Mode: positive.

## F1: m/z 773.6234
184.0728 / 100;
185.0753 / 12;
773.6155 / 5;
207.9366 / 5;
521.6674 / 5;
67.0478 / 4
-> Likely the lipid PC O-36:2 (C44H86NO7P, [M+H]+). What was isolated is the M+1 isotope of that ion. Confidence 0.88.

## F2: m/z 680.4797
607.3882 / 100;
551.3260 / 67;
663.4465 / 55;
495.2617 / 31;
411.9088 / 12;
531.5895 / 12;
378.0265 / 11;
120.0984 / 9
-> [M+NH4]+ of C42H63O4P, probably Tris(2,4-di-tert-butylphenyl)phosphate, CC(C)(C)c1ccc(OP(=O)(Oc2ccc(C(C)(C)C)cc2C(C)(C)C)Oc2ccc(C(C)(C)C)cc2C(C)(C)C)c(C(C)(C)C)c1. Confidence 0.71.
Fragment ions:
  m/z 495.2617 C30H40O4P+
  m/z 551.3260 C34H48O4P+
  m/z 607.3882 C38H56O4P+ (C4H11N lost)
Structure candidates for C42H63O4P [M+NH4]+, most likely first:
  0.71 Tris(2,4-di-tert-butylphenyl)phosphate, CC(C)(C)c1ccc(OP(=O)(Oc2ccc(C(C)(C)C)cc2C(C)(C)C)Oc2ccc(C(C)(C)C)cc2C(C)(C)C)c(C(C)(C)C)c1
  0.04 tris(3,5-ditert-butylphenyl) phosphate, CC(C)(C)c1cc(OP(=O)(Oc2cc(C(C)(C)C)cc(C(C)(C)C)c2)Oc2cc(C(C)(C)C)cc(C(C)(C)C)c2)cc(C(C)(C)C)c1
  0.25 not listed

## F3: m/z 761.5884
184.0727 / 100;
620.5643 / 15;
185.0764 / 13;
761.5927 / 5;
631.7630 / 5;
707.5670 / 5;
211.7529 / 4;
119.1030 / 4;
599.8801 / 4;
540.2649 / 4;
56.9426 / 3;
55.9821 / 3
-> Ion formula C42H83NO8P+; adduct and structure open. What was isolated is the M+1 isotope of that ion. Confidence 0.97.

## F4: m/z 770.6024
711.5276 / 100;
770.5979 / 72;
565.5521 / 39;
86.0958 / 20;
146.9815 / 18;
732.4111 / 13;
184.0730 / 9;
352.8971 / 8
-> Neutral losses: C3H9N to 711.5276.

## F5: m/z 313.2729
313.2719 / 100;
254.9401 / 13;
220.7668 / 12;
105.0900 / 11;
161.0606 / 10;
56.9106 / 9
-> Ion formula C19H37O3+; adduct and structure open. Possibly formed in the source.

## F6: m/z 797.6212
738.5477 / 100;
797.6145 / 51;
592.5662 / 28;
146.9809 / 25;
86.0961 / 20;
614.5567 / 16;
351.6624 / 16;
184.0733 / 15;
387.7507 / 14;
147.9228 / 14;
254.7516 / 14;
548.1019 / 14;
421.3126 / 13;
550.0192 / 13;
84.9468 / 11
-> Tentatively the lipid PC O-36:1 (C44H88NO7P, [M+Na]+). What was isolated is the M+1 isotope of that ion. Confidence 0.62.

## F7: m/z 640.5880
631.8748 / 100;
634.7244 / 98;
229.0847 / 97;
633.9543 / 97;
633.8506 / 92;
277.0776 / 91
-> Best ion formula, uncertain: C39H78NO5+. Some main peaks are unassigned, so the spectrum may be mixed.

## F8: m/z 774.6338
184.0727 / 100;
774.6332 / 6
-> Likely the lipid PC O-36:1 (C44H88NO7P, [M+H]+). A better scan would help confirm this. Confidence 0.88.
Fragment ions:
  m/z 184.0727 C5H15NO4P+
  m/z 774.6332 precursor

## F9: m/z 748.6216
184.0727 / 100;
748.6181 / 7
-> Likely the lipid PC O-34:0 (C42H86NO7P, [M+H]+). Confidence 0.84.
Fragment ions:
  m/z 184.0727 C5H15NO4P+
  m/z 748.6181 precursor

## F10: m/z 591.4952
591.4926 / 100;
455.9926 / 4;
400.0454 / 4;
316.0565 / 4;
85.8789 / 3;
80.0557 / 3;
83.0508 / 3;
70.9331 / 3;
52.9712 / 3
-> Ion formula C35H68NaO5+; adduct and structure open. Another ion of the same compound would help confirm this.

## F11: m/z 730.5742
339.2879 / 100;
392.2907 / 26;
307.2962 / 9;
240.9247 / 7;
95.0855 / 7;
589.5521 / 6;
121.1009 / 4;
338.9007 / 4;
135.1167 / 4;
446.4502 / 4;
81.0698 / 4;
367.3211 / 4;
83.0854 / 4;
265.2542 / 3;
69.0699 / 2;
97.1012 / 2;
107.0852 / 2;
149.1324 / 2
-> Tentatively the lipid PE O-36:2 (C41H80NO7P, [M+H]+). Confidence 0.54.
Fragment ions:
  m/z 95.0855 C7H11+
  m/z 121.1009 C9H13+
  m/z 339.2879 C21H39O3+
  m/z 392.2907 C20H43NO4P+
  m/z 589.5521 C39H73O3+

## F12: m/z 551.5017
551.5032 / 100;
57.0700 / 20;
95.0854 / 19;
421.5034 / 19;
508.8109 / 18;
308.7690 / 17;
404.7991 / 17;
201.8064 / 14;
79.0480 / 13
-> Best ion formula, uncertain: C35H67O4+.

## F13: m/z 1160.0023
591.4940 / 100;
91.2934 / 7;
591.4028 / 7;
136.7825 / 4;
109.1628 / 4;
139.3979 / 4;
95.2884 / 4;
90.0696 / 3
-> Ion formula C70H136NaO10+; adduct and structure open. Another ion of the same compound would help confirm this. Some main peaks are unassigned, so the spectrum may be mixed.

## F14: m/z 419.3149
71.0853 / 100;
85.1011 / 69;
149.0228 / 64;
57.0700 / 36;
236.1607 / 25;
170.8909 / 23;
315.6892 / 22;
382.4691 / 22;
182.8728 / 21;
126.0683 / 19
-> Ion C26H43O4+, likely [M+H]+ of C26H42O4; structure open. Likely class: Benzene and substituted derivatives. Confidence 0.94.
Fragment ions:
  m/z 57.0700 C4H9+
  m/z 71.0853 C5H11+
  m/z 85.1011 C6H13+
  m/z 149.0228 C8H5O3+
Structure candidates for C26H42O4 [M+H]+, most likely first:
  0.30 Diisononyl phthalate, CC(C)CCCCCCOC(=O)c1ccccc1C(=O)OCCCCCCC(C)C
  0.08 Bis(3,5,5-trimethylhexyl) phthalate, CC(CCOC(=O)c1ccccc1C(=O)OCCC(C)CC(C)(C)C)CC(C)(C)C
  0.06 Maxacalcitol, C=C1C(=CC=C2CCCC3(C)C2CCC3C(C)OCCC(C)(C)O)CC(O)CC1O
  0.04 bis(2,4-dimethylheptyl) benzene-1,2-dicarboxylate, CCCC(C)CC(C)COC(=O)c1ccccc1C(=O)OCC(C)CC(C)CCC
  0.03 CC(C)CCCCCCCOC(=O)c1ccccc1C(=O)OCCCCCC(C)C
  0.49 not listed

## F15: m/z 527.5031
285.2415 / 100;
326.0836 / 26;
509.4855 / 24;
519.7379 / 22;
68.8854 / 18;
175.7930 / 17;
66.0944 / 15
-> Best ion formula, uncertain: C33H67O4+.

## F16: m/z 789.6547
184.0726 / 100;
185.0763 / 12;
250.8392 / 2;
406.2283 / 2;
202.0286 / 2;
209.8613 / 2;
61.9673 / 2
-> Likely the lipid PC O-37:1 (C45H90NO7P, [M+H]+). What was isolated is the M+1 isotope of that ion. Confidence 0.75.

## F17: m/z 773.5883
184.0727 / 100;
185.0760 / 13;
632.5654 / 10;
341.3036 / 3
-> Ion formula C43H83NO8P+; adduct and structure open. What was isolated is the M+1 isotope of that ion. Confidence 0.98.

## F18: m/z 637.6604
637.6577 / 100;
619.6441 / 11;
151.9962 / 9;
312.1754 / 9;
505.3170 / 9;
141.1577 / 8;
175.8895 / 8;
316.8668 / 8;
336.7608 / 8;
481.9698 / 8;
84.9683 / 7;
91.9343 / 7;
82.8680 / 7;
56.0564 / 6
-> Reads as inorganic or metal-containing ion. Confidence 0.65.

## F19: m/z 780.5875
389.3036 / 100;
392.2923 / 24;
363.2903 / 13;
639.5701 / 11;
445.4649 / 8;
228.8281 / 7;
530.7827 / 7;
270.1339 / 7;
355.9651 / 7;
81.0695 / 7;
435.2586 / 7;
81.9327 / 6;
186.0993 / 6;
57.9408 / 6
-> Likely the lipid PE 40:3 (C45H84NO8P, [M+H-H2O]+). A better scan would help confirm this. Confidence 0.72.
Fragment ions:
  m/z 81.0695 C6H9+
  m/z 363.2903 C26H37N+•
  m/z 389.3036 C25H41O3+
  m/z 639.5701 C43H75O3+

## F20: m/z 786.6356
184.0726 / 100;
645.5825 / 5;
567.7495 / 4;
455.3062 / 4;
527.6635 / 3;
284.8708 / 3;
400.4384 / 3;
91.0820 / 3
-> Best ion formula, uncertain: C45H89NO7P+. Likely class: Glycerophospholipids. Confidence 0.80.
Fragment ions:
  m/z 184.0726 C5H15NO4P+

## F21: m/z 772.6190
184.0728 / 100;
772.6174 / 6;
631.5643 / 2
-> Ion C44H87NO7P+, likely [M+H]+ of C44H86NO7P; structure open. Confidence 0.72.
Fragment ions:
  m/z 184.0728 C5H15NO4P+
  m/z 772.6174 precursor

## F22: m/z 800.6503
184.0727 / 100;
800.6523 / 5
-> Likely the lipid PC O-38:2 (C46H90NO7P, [M+H]+). Confidence 0.89.
Fragment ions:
  m/z 184.0727 C5H15NO4P+
  m/z 800.6523 precursor

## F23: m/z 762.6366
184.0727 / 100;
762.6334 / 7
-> Ion C43H89NO7P+, likely [M+H]+ of C43H88NO7P; structure open. A better scan would help confirm this. Confidence 0.84.
Fragment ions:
  m/z 184.0727 C5H15NO4P+
  m/z 762.6334 precursor

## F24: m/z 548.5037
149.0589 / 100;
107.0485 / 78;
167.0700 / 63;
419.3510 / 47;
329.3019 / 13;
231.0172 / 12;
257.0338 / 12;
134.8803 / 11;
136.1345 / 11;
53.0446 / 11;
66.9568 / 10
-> Likely Irganox 1076, CCCCCCCCCCCCCCCCCCOC(=O)CCc1cc(C(C)(C)C)c(O)c(C(C)(C)C)c1 or a close isomer (C35H62O3, [M+NH4]+). Confidence 0.70.
Fragment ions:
  m/z 107.0485 C7H7O+
  m/z 149.0589 C9H9O2+
  m/z 167.0700 C9H11O3+
  m/z 419.3510 C27H47O3+
Structure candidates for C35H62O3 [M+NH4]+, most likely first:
  0.70 Irganox 1076, CCCCCCCCCCCCCCCCCCOC(=O)CCc1cc(C(C)(C)C)c(O)c(C(C)(C)C)c1
  0.05 octadecyl 3-(2,3-ditert-butyl-4-hydroxyphenyl)propanoate, CCCCCCCCCCCCCCCCCCOC(=O)CCc1ccc(O)c(C(C)(C)C)c1C(C)(C)C
  0.25 not listed

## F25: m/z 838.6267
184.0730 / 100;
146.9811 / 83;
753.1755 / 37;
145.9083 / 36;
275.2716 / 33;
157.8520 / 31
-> Best ion formula, uncertain: C46H90NNaO8P+. Another ion of the same compound would help confirm this. Confidence 0.88.
Fragment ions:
  m/z 146.9811 C2H5NaO4P+
  m/z 275.2716 C20H35+

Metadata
Source: Homo sapiens
Mass spectrometer: Thermo Q Exactive Orbitrap
Extract: butanol-methanol 1:1
Material: prostate cancer cells
Strain: CWR22res
Genotype: empty vector control
Sample: condition: CWR22res_EV; chromatography: Reversed phase; Acquity CSH C18 (100 x 2.1mm, 1.7um)
Study: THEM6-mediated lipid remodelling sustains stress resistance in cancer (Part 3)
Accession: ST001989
